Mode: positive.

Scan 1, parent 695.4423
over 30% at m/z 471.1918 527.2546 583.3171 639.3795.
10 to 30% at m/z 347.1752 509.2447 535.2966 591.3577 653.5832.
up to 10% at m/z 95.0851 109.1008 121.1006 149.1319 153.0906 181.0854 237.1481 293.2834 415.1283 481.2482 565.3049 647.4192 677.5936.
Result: Formula candidates: C42H64O6P+ (93% of fragment height). Precursor loses C4H8 to 639.3795. Low-mass fragments fit 149.1319 C11H17+, 121.1006 C9H13+, 109.1008 C8H13+, 95.0851 C7H11+. tR 974 s.

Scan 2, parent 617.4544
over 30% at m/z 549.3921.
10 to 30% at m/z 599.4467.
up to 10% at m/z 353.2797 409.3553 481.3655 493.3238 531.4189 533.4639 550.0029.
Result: Formula candidates: C33H65N2O6S+ (75% of fragment height). Precursor loses H2O to 599.4467, C5H8 to 549.3921. tR 988 s.

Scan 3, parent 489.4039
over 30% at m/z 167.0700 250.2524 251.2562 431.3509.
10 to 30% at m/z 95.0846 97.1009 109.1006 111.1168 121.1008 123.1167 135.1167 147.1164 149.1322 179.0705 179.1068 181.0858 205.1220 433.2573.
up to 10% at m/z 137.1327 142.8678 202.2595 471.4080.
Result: Tentative composition C30H53N2O3+. This scan alone may not settle the call. tR 977 s.
Assigned peaks: 95.0846 C7H11+; 97.1009 C7H13+; 109.1006 C8H13+; 111.1168 C8H15+; 121.1008 C9H13+; 123.1167 C9H15+; 135.1167 C10H15+; 137.1327 C10H17+; 147.1164 C11H15+; 149.1322 C11H17+; 167.0700 C9H11O3+; 179.0705 C10H11O3+; 179.1068 C11H15O2+; 181.0858 C10H13O3+; 205.1220 C13H17O2+; 250.2524 C17H32N+; 431.3509 C28H47O3+ (C2H6N2 lost)

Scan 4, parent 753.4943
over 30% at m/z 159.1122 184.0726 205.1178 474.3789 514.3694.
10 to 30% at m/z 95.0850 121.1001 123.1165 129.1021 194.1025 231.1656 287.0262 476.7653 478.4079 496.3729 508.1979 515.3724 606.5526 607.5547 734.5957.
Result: Low-mass fragments fit 129.1021 C6H13N2O+, 123.1165 C9H15+, 121.1001 C9H13+, 95.0850 C7H11+. tR 967 s.

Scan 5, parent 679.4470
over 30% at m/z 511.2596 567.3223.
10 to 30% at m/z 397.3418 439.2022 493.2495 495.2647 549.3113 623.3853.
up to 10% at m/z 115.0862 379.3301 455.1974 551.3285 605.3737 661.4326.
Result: Tentative composition C42H64O5P+. tR 976 s.
Assigned peaks: 439.2022 C26H32O4P+; 455.1974 C26H32O5P+; 493.2495 C30H38O4P+; 495.2647 C30H40O4P+; 511.2596 C30H40O5P+; 549.3113 C34H46O4P+; 551.3285 C34H48O4P+; 567.3223 C34H48O5P+; 605.3737 C38H54O4P+ (C4H10O lost); 623.3853 C38H56O5P+ (C4H8 lost)
Structure candidates for C42H63O5P [M+H]+, most likely first: CC(C)(C)c1ccc(OP(=O)(Oc2ccc(C(C)(C)C)cc2C(C)(C)C)Oc2ccc(C(C)(C)CO)cc2C(C)(C)C)c(C(C)(C)C)c1 (in silico) 14%; other 86%

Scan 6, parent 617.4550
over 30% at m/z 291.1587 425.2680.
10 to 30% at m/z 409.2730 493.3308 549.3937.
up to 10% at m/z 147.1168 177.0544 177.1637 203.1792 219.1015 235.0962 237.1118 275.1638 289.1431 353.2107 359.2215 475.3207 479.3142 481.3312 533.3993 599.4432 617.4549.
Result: Formula candidates: C41H61O4+ (100% of fragment height). If right, neutral C41H60O4, [M+H]+. Under C41H61O4+: main product ions: 549.3937 C36H53O4+, 493.3308 C32H45O4+, 481.3312 C31H45O4+, 479.3142 C31H43O4+, 475.3207 C32H43O3+, 425.2680 C27H37O4+, 409.2730 C27H37O3+, 359.2215 C22H31O4+, 353.2107 C23H29O3+, 291.1587 C17H23O4+, 289.1431 C17H21O4+, 237.1118 C13H17O4+, 235.0962 C13H15O4+, 219.1015 C13H15O3+, 203.1792 C15H23+, 177.1637 C13H21+, 177.0544 C10H9O3+. Precursor loses C5H8 to 549.3937. tR 976 s.

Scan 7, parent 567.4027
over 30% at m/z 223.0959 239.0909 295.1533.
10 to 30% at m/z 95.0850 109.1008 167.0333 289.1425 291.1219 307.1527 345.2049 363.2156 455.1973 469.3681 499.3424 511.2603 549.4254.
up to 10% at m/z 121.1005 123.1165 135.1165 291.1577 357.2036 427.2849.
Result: Tentatively Furoadhyperforin B, CCC(C)C(=O)C12C(=O)C3=C(OC(C(C)(C)O)C3)C(CC=C(C)C)(CC(CC=C(C)C)C1(C)CCC=C(C)C)C2=O or a related isomer (C36H54O5, [M+H]+). Likely class: Prenol lipids. tR 979 s.
Assigned peaks: 95.0850 C7H11+; 109.1008 C8H13+; 121.1005 C9H13+; 123.1165 C9H15+; 135.1165 C10H15+; 167.0333 C8H7O4+; 223.0959 C12H15O4+; 239.0909 C12H15O5+; 289.1425 C17H21O4+; 291.1219 C16H19O5+; 291.1577 C17H23O4+; 295.1533 C16H23O5+; 307.1527 C17H23O5+; 345.2049 C21H29O4+; 357.2036 C22H29O4+; 363.2156 C21H31O5+; 427.2849 C27H39O4+; 469.3681 C31H49O3+ (C5H6O2 lost); 499.3424 C31H47O5+ (C5H8 lost)

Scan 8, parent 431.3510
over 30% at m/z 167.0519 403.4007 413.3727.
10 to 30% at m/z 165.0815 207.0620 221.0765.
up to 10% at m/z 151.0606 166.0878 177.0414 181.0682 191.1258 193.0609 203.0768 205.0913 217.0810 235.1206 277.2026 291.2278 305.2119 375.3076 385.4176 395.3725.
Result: The ion is C28H47O3+. This scan alone may not settle the call. Some main peaks are unassigned, so the spectrum may be mixed. tR 975 s.

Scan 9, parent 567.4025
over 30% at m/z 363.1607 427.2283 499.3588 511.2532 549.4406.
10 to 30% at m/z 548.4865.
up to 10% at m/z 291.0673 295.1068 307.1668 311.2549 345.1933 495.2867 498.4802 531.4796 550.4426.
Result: Tentative composition C36H55O5+. This scan alone may not settle the call. Some main peaks are unassigned, so the spectrum may be mixed. tR 968 s.

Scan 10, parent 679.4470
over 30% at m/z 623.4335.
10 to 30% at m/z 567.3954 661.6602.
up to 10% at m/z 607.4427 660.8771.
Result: Tentative composition C42H64O5P+. This scan alone may not settle the call. Some main peaks are unassigned, so the spectrum may be mixed. tR 976 s.

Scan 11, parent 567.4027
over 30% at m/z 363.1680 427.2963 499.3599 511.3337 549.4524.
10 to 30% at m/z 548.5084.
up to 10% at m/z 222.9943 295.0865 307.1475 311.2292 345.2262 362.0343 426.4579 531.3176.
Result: The ion is C36H55O5+. This scan alone may not settle the call. Some main peaks are unassigned, so the spectrum may be mixed. tR 980 s.

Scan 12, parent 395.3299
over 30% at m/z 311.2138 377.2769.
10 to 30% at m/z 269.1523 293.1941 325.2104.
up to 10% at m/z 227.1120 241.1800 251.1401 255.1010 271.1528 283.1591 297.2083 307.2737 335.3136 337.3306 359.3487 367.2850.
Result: The ion is C28H43O+. This scan alone may not settle the call. Some main peaks are unassigned, so the spectrum may be mixed. tR 977 s.

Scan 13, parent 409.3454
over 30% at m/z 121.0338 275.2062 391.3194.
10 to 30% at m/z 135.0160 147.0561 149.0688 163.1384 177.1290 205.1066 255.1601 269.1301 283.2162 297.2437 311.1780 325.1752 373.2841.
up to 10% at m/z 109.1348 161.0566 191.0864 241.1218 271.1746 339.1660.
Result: The ion is C29H45O+. This scan alone may not settle the call. Some main peaks are unassigned, so the spectrum may be mixed. tR 987 s.

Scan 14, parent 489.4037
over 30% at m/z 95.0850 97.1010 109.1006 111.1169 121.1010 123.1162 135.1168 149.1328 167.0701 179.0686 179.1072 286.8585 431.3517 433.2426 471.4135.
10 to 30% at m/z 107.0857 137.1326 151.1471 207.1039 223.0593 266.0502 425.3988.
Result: Tentative composition C30H53N2O3+. This scan alone may not settle the call. tR 987 s.
Assigned peaks: 95.0850 C7H11+; 97.1010 C7H13+; 107.0857 C8H11+; 109.1006 C8H13+; 111.1169 C8H15+; 121.1010 C9H13+; 123.1162 C9H15+; 135.1168 C10H15+; 137.1326 C10H17+; 149.1328 C11H17+; 151.1471 C11H19+; 167.0701 C9H11O3+; 179.1072 C11H15O2+; 207.1039 C15H13N+•; 431.3517 C28H47O3+ (C2H6N2 lost)

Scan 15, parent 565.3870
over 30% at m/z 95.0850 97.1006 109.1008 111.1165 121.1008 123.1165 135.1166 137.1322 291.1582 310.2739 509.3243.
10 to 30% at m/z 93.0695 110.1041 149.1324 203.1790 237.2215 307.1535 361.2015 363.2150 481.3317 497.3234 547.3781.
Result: C36H53O5+; most likely C36H52O5 as [M+H]+. No structure assigned. tR 974 s.
Assigned peaks: 93.0695 C7H9+; 95.0850 C7H11+; 97.1006 C7H13+; 109.1008 C8H13+; 111.1165 C8H15+; 121.1008 C9H13+; 123.1165 C9H15+; 135.1166 C10H15+; 137.1322 C10H17+; 149.1324 C11H17+; 203.1790 C15H23+; 237.2215 C16H29O+; 291.1582 C17H23O4+; 307.1535 C17H23O5+; 361.2015 C21H29O5+; 363.2150 C21H31O5+; 481.3317 C31H45O4+ (C5H8O lost); 497.3234 C31H45O5+ (C5H8 lost); 509.3243 C32H45O5+ (C4H8 lost); 547.3781 C36H51O4+ (H2O lost)

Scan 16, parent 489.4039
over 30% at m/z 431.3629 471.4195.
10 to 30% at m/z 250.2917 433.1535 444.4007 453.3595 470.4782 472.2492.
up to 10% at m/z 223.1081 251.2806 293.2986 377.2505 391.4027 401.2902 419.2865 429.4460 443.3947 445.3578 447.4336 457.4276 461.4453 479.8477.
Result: Tentative composition C30H53N2O3+. This scan alone may not settle the call. tR 977 s.

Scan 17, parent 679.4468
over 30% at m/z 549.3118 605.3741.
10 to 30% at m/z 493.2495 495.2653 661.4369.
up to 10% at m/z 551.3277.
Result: Formula candidates: C42H64O5P+ (100% of fragment height); C49H59O2+ (97% of fragment height); C32H63N4O11+ (100% of fragment height). Precursor loses H2O to 661.4369. tR 985 s.

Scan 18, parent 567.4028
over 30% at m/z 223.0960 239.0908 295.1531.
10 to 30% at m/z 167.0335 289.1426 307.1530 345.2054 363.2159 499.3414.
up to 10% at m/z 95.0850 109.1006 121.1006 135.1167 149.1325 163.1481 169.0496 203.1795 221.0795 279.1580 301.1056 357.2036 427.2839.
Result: Tentatively Furoadhyperforin B, CCC(C)C(=O)C12C(=O)C3=C(OC(C(C)(C)O)C3)C(CC=C(C)C)(CC(CC=C(C)C)C1(C)CCC=C(C)C)C2=O or a related isomer (C36H54O5, [M+H]+). tR 989 s.
Assigned peaks: 95.0850 C7H11+; 109.1006 C8H13+; 121.1006 C9H13+; 135.1167 C10H15+; 167.0335 C8H7O4+; 223.0960 C12H15O4+; 239.0908 C12H15O5+; 279.1580 C16H23O4+; 289.1426 C17H21O4+; 295.1531 C16H23O5+; 301.1056 C17H17O5+; 307.1530 C17H23O5+; 345.2054 C21H29O4+; 357.2036 C22H29O4+; 363.2159 C21H31O5+; 427.2839 C27H39O4+; 499.3414 C31H47O5+ (C5H8 lost)

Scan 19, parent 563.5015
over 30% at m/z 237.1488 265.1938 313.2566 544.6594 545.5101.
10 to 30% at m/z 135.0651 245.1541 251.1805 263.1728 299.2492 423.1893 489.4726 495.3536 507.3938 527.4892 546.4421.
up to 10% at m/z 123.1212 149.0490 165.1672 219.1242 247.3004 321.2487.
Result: The ion is C36H67O4+. This scan alone may not settle the call. tR 980 s.

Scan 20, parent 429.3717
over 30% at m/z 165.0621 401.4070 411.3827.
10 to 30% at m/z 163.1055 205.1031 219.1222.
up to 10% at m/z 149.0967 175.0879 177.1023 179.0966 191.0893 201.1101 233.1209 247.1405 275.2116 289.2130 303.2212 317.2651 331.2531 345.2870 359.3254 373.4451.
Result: The ion is C29H49O2+. This scan alone may not settle the call. Some main peaks are unassigned, so the spectrum may be mixed. tR 975 s.

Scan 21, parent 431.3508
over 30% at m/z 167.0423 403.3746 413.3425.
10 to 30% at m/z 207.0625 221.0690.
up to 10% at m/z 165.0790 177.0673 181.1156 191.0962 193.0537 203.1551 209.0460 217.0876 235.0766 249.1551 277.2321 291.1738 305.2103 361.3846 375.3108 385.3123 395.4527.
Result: Tentative composition C28H47O3+. Some main peaks are unassigned, so the spectrum may be mixed. tR 985 s.

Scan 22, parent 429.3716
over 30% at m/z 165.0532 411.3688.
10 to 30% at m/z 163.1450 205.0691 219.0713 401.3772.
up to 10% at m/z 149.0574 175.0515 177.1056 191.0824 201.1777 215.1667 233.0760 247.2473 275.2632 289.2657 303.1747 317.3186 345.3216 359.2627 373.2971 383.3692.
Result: Tentative composition C29H49O2+. Some main peaks are unassigned, so the spectrum may be mixed. tR 985 s.

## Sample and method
Source given for the study: soil microbial community
Instrument: LTQ Orbitrap Velos Pro
Sample: treatment: rewetting with water to 19% gravimetric water; material: arid grassland soil; method: LC-MS/MS positive mode, reversed-phase lipidomics; time: 180 min after wet-up
Data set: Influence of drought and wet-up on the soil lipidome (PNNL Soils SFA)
